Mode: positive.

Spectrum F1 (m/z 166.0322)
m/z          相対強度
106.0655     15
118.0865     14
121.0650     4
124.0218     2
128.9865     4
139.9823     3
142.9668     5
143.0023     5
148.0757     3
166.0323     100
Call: Mass differences fit C2H2O to 124.0218. Fragments with one fitting formula: 106.0655 C7H8N+. Formula: undetermined. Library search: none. It comes off at 1.8 min.

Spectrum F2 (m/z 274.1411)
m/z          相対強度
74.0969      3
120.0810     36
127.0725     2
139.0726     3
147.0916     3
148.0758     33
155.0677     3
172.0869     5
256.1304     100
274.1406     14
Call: Mass differences fit H2O to 256.1304. Fragments with one fitting formula: 148.0758 C9H10NO+, 120.0810 C8H10N+. Possible markers: 120.0810 (phenylalanine immonium). Formula: undetermined. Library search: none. It comes off at 1.8 min.

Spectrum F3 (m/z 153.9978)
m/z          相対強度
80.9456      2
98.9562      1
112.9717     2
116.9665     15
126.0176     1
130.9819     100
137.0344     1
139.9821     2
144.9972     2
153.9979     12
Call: Reads as inorganic or metal-containing ion. Estimated probability 0.80. It comes off at 1.8 min.

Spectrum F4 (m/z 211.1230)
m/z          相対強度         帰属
70.0658      22           C4H8N+
86.0969      34
98.0604      14
106.0654     10           C7H8N+
169.0883     14           C12H11N+•
183.1043     8            C13H13N+•
183.1497     8
184.1122     21           C13H14N+ (loss of HCN)
196.0995     32           C13H12N2+•
211.1228     100          C14H15N2+ precursor
Call: Likely formula C14H14N2 ([M+H]+, ion C14H15N2+). Estimated probability 0.90. It comes off at 1.9 min.
Possible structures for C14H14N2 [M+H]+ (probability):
CN(c1ccccc1)c1ccc(C=N)cc1 (in silico), p=0.10
something else, p=0.90

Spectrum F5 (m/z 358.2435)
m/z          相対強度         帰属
57.0342      26           C3H5O+
74.0971      11
89.0602      100          C4H9O2+
101.0602     61           C5H9O2+
107.0710     8            C4H11O3+
133.0861     52           C6H13O3+
145.0862     26           C7H13O3+
151.0967     16           C6H15O4+
163.0965     8            C7H15O4+
313.1858     18           C13H29O8+ (loss of C2H7N)
Call: Likely formula C15H32O8 ([M+NH4]+, ion C15H36NO8+). Estimated probability 0.83. It comes off at 1.9 min.

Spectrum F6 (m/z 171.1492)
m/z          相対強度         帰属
55.0549      11           C4H7+
57.0706      26           C4H9+
72.0450      100          C3H6NO+ (loss of C6H13N)
73.0290      23
83.0861      24           C6H11+ (loss of C3H8N2O)
89.0714      98           C3H9N2O+ (loss of C6H10)
101.0602     7
125.0961     6            C8H13O+ (loss of CH6N2)
126.0550     18
171.1493     65           C9H19N2O+ precursor
Call: Likely formula C9H18N2O ([M+H]+, ion C9H19N2O+). Estimated probability 0.88. It comes off at 1.9 min.
Possible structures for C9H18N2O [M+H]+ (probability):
3-Cyclohexyl-1,1-dimethylurea, CN(C)C(=O)NC1CCCCC1, p=0.48
something else, p=0.52

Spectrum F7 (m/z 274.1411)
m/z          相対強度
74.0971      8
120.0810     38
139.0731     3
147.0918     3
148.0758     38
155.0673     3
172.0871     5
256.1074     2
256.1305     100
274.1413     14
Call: Mass differences fit H2O to 256.1305. Fragments with one fitting formula: 148.0758 C9H10NO+, 120.0810 C8H10N+, 74.0971 C4H12N+. Possible markers: 120.0810 (phenylalanine immonium). Formula: undetermined. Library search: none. It comes off at 1.9 min.

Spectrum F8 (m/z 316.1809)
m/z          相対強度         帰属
87.0446      70
195.0925     15           C13H11N2+
198.1150     25           C13H14N2+•
210.1153     100          C14H14N2+•
223.1230     13           C15H15N2+ (loss of C6H7N)
224.1194     18           C14H14N3+ (loss of C7H8)
225.1257     19           C14H15N3+•
300.1495     56           C20H18N3+ (loss of CH4)
301.1572     87
316.1807     75           C21H22N3+ precursor
Call: Best ion formula, uncertain: C21H22N3+. Estimated probability 0.77. It comes off at 1.9 min.
Possible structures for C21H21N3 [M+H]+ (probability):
CC1=CC(=C(c2ccc(N)cc2)c2ccc(N)c(C)c2)C=CC1=N, p=0.27
CN=C1C=CC(=C(c2ccc(N)cc2)c2ccc(NC)cc2)C=C1, p=0.04
something else, p=0.69

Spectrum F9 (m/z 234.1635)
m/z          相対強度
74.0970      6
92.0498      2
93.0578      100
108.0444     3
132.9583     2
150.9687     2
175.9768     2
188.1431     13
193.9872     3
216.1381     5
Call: Fragments with one fitting formula: 74.0970 C4H12N+. Candidate ion formulas, none certain: C10H24N3OS+ (45% of fragment height). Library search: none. It comes off at 2.0 min.

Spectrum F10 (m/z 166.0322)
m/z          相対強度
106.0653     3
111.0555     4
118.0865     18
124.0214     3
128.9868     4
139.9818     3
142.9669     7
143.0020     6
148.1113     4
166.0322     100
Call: Mass differences fit C2H2O to 124.0214. Fragments with one fitting formula: 106.0653 C7H8N+. Formula: undetermined. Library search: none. It comes off at 2.0 min.

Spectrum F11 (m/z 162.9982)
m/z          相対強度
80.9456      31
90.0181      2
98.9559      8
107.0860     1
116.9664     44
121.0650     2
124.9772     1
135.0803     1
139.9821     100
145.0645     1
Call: Reads as inorganic or metal-containing ion. Estimated probability 0.80. It comes off at 2.0 min.

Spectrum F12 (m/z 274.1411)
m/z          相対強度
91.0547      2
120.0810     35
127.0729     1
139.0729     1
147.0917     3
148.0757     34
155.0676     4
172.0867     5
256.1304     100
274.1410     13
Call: Mass differences fit H2O to 256.1304. Fragments with one fitting formula: 148.0757 C9H10NO+, 120.0810 C8H10N+. Possible markers: 120.0810 (phenylalanine immonium). Formula: undetermined. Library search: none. It comes off at 2.0 min.

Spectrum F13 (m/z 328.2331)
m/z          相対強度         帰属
74.0971      4
87.0446      2
89.0602      100          C4H9O2+
107.0706     3
133.0860     54           C6H13O3+
151.0969     2
177.1121     14           C8H17O4+
195.1228     3
239.1483     2
283.1753     22           C12H27O7+ (loss of C2H7N)
Call: [M+NH4]+ of C14H30O7; best candidate, uncertain: CCOCCOCCOCCOCCOCCOCCO. Likely class: Organooxygen compounds. Estimated probability 0.62. It comes off at 2.1 min.
Possible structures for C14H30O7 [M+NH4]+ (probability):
CCOCCOCCOCCOCCOCCOCCO, p=0.62
something else, p=0.38

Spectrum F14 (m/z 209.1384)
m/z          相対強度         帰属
59.0498      100          C3H7O+
89.0602      47           C4H9O2+
103.0758     62           C5H11O2+ (piece *CCOCCOC)
133.0862     9            C6H13O3+ (loss of C3H8O2)
147.1019     2
149.0970     1
163.1318     1
191.1073     5
191.1266     5
203.9388     2
Call: Likely COCCOCCOCCOCCO (C9H20O5, [M+H]+). Likely class: Organooxygen compounds. Estimated probability 0.82. It comes off at 2.1 min.
Possible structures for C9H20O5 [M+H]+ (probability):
COCCOCCOCCOCCO, p=0.82
something else, p=0.18

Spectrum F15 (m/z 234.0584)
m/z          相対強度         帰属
72.0450      14           C3H6NO+
92.0500      3
93.0578      100          C6H7N+•
115.0867     6
116.9873     3
130.9664     4
162.9924     6
188.0241     3
188.1432     5
190.0397     5
Call: Best ion formula, uncertain: C12H12NO2S+. Estimated probability 0.61. It comes off at 2.1 min.

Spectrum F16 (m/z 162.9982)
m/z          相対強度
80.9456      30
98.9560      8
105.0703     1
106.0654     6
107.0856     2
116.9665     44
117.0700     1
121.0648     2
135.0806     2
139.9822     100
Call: Reads as inorganic or metal-containing ion. Estimated probability 0.80. It comes off at 2.1 min.

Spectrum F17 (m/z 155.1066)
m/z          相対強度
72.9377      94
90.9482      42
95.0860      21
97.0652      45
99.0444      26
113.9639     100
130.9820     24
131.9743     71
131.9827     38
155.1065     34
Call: Likely formula C9H14O2 ([M+H]+, ion C9H15O2+). Some main peaks are unassigned, so the spectrum may be mixed. It comes off at 2.2 min.

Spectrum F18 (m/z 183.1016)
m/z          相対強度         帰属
81.0342      13           C5H5O+
95.0859      16           C7H11+ (loss of C3H4O3)
113.9640     53
123.0806     29           C8H11O+ (loss of C2H4O2)
131.9741     34
137.0959     15           C9H13O+ (loss of CH2O2)
159.9688     13
165.0910     100          C10H13O2+ (loss of H2O)
165.9781     19
183.1018     40           C10H15O3+ precursor
Call: Likely formula C10H14O3 ([M+H]+, ion C10H15O3+). Estimated probability 0.81. It comes off at 2.2 min.

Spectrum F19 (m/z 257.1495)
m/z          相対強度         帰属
72.0814      32           C4H10N+
75.0448      12           C3H7O2+
84.0449      20           C4H6NO+
97.0288      24           C5H5O2+
99.0557      14           C4H7N2O+
116.1070     15           C6H14NO+
152.0705     52           C8H10NO2+
155.1180     20           C8H15N2O+
183.1127     25           C9H15N2O2+ (loss of C3H6O2)
212.1280     100          C11H18NO3+ (loss of CH3NO)
Call: Likely formula C12H20N2O4 ([M+H]+, ion C12H21N2O4+). Estimated probability 0.84. It comes off at 2.2 min.

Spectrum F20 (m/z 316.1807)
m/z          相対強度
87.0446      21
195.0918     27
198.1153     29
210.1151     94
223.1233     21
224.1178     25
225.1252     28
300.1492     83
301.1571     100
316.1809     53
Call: Best ion formula, uncertain: C21H22N3+. It comes off at 2.2 min.

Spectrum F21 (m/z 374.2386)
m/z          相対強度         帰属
57.0342      42           C3H5O+
59.0498      10           C3H7O+
74.0969      11
89.0602      96           C4H9O2+
101.0600     100          C5H9O2+
133.0858     37           C6H13O3+
145.0860     14           C7H13O3+
163.0959     12
177.1120     9            C8H17O4+
195.1217     17
Call: Tentatively 1,3-bis[2-[2-(2-hydroxyethoxy)ethoxy]ethoxy]propan-2-ol, OCCOCCOCCOCC(O)COCCOCCOCCO or a related isomer (C15H32O9, [M+NH4]+). Likely class: Glycerolipids. Estimated probability 0.50. It comes off at 2.2 min.
Possible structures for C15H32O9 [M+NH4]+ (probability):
1,3-bis[2-[2-(2-hydroxyethoxy)ethoxy]ethoxy]propan-2-ol, OCCOCCOCCOCC(O)COCCOCCOCCO, p=0.32
OCCOCCOCC(COCCOCCO)OCCOCCO, p=0.07
OCCOCCOCCOCCOCCOCCOCC(O)CO, p=0.04
something else, p=0.57

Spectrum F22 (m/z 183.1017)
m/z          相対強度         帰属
95.0859      22           C7H11+ (loss of C3H4O3)
99.0445      81           C5H7O2+ (loss of C5H8O)
113.9640     49
123.0807     45           C8H11O+ (loss of C2H4O2)
125.0600     39           C7H9O2+ (loss of C3H6O)
131.9740     28
137.0962     30           C9H13O+ (loss of CH2O2)
155.1067     20           C9H15O2+ (loss of CO)
165.0910     100          C10H13O2+ (loss of H2O)
183.1024     55           C10H15O3+ precursor
Call: Likely formula C10H14O3 ([M+H]+, ion C10H15O3+). Estimated probability 0.83. It comes off at 2.3 min.

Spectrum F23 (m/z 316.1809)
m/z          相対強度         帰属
106.0654     15           C7H8N+
195.0918     25           C13H11N2+
198.1155     29           C13H14N2+•
210.1152     92           C14H14N2+•
223.1236     17           C15H15N2+ (loss of C6H7N)
224.1181     21           C14H14N3+ (loss of C7H8)
225.1263     28           C14H15N3+•
300.1493     75
301.1568     100
316.1808     47           C21H22N3+ precursor
Call: Best ion formula, uncertain: C21H22N3+. Estimated probability 0.77. It comes off at 2.3 min.
Possible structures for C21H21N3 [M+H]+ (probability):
CC1=CC(=C(c2ccc(N)cc2)c2ccc(N)c(C)c2)C=CC1=N, p=0.27
CN=C1C=CC(=C(c2ccc(N)cc2)c2ccc(NC)cc2)C=C1, p=0.04
something else, p=0.69

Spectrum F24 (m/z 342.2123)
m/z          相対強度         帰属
57.0706      7            C4H9+
74.0970      100
87.0447      17           C4H7O2+
89.0602      12           C4H9O2+
103.0392     14           C4H7O3+
131.0705     7            C6H11O3+
220.1901     5
Call: Best ion formula, uncertain: C14H32NO8+. Estimated probability 0.60. It comes off at 2.3 min.

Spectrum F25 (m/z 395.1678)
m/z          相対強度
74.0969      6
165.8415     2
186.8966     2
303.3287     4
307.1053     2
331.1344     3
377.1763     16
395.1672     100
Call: The ion is C15H32KO9+. Another ion of the same compound would help confirm this. It comes off at 2.3 min.

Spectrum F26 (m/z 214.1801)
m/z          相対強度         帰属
57.0706      1
98.0968      100          C6H12N+
186.0914     3
190.9849     1
214.1801     54           C12H24NO2+ precursor
Call: Likely formula C12H23NO2 ([M+H]+, ion C12H24NO2+). Estimated probability 0.76. It comes off at 2.3 min.

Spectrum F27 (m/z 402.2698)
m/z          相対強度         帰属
57.0341      10           C3H5O+
87.0445      7            C4H7O2+
89.0602      100          C4H9O2+
101.0600     23           C5H9O2+
133.0860     87           C6H13O3+
145.0859     18           C7H13O3+
151.0965     7            C6H15O4+
177.1121     7            C8H17O4+
189.1124     6            C9H17O4+
357.2116     9
Call: Likely formula C17H36O9 ([M+NH4]+, ion C17H40NO9+). Estimated probability 0.88. It comes off at 2.3 min.

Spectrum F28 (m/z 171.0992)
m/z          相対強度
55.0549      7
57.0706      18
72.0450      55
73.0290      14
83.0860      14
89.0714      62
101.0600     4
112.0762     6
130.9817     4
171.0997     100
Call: Fragments with one fitting formula: 112.0762 C6H10NO+, 101.0600 C5H9O2+. Formula: undetermined. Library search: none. It comes off at 2.3 min.

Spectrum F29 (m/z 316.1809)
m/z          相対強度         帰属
106.0653     18           C7H8N+
195.0917     27           C13H11N2+
198.1152     40           C13H14N2+•
210.1150     96           C14H14N2+•
223.1231     18           C15H15N2+ (loss of C6H7N)
224.1176     25
225.1259     35           C14H15N3+•
300.1493     84
301.1570     100
316.1808     51           C21H22N3+ precursor
Call: Best ion formula, uncertain: C21H22N3+. Estimated probability 0.77. It comes off at 2.4 min.
Possible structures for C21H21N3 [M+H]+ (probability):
CC1=CC(=C(c2ccc(N)cc2)c2ccc(N)c(C)c2)C=CC1=N, p=0.27
CN=C1C=CC(=C(c2ccc(N)cc2)c2ccc(NC)cc2)C=C1, p=0.04
something else, p=0.69

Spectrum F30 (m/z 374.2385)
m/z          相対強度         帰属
57.0342      16           C3H5O+
59.0499      6            C3H7O+
74.0971      17
87.0446      9            C4H7O2+
89.0602      100          C4H9O2+
101.0602     25           C5H9O2+
133.0860     73           C6H13O3+
145.0860     19           C7H13O3+
189.1121     4            C9H17O4+
357.2104     5
Call: Tentatively 1,3-bis[2-[2-(2-hydroxyethoxy)ethoxy]ethoxy]propan-2-ol, OCCOCCOCCOCC(O)COCCOCCOCCO or a related isomer (C15H32O9, [M+NH4]+). Likely class: Glycerolipids. Estimated probability 0.50. It comes off at 2.4 min.
Possible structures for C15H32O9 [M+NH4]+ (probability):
1,3-bis[2-[2-(2-hydroxyethoxy)ethoxy]ethoxy]propan-2-ol, OCCOCCOCCOCC(O)COCCOCCOCCO, p=0.32
OCCOCCOCC(COCCOCCO)OCCOCCO, p=0.07
OCCOCCOCCOCCOCCOCCOCC(O)CO, p=0.04
something else, p=0.57

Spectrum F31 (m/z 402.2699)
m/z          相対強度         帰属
57.0342      6            C3H5O+
74.0970      12
87.0445      7            C4H7O2+
89.0602      100          C4H9O2+
101.0601     18           C5H9O2+
133.0861     53           C6H13O3+
145.0860     21           C7H13O3+
177.1119     15           C8H17O4+
195.1232     10           C8H19O5+
357.2105     12
Call: Likely formula C17H36O9 ([M+NH4]+, ion C17H40NO9+). Estimated probability 0.88. It comes off at 2.4 min.

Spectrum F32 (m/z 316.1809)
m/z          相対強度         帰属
74.0970      25           C4H12N+
195.0917     29           C13H11N2+
198.1150     39           C13H14N2+•
210.1151     95           C14H14N2+•
223.1226     23
224.1187     28           C14H14N3+ (loss of C7H8)
225.1261     37           C14H15N3+•
300.1494     100          C20H18N3+ (loss of CH4)
301.1571     99
316.1812     50           C21H22N3+ precursor
Call: Best ion formula, uncertain: C21H22N3+. Estimated probability 0.77. It comes off at 2.5 min.
Possible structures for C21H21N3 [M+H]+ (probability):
CC1=CC(=C(c2ccc(N)cc2)c2ccc(N)c(C)c2)C=CC1=N, p=0.27
CN=C1C=CC(=C(c2ccc(N)cc2)c2ccc(NC)cc2)C=C1, p=0.04
something else, p=0.69

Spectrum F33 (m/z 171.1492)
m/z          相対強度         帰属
55.0550      10           C4H7+
57.0706      28           C4H9+
69.0705      5            C5H9+
72.0450      95           C3H6NO+ (loss of C6H13N)
73.0290      23
83.0861      26           C6H11+ (loss of C3H8N2O)
89.0714      100          C3H9N2O+ (loss of C6H10)
101.0603     8
144.0111     5
171.1494     74           C9H19N2O+ precursor
Call: Likely formula C9H18N2O ([M+H]+, ion C9H19N2O+). Estimated probability 0.89. It comes off at 2.5 min.
Possible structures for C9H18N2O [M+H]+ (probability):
3-Cyclohexyl-1,1-dimethylurea, CN(C)C(=O)NC1CCCCC1, p=0.48
something else, p=0.52

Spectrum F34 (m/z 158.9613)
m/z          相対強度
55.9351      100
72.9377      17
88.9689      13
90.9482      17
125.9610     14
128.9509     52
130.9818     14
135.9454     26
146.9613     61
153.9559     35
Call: Reads as inorganic or metal-containing ion. Estimated probability 0.80. It comes off at 2.5 min.

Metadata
MS platform: Q Exactive HF
Preparation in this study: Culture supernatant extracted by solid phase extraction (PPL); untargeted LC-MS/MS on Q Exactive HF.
This injection: material: culture supernatant; extract: solid phase extraction (PPL)
Title: Iron Oxidizing Bacteria Exo-Metabolomics
Keywords: Non-targeted Metabolomics, Iron Oxidizing Bacteria, Exo-Metabolome
MassIVE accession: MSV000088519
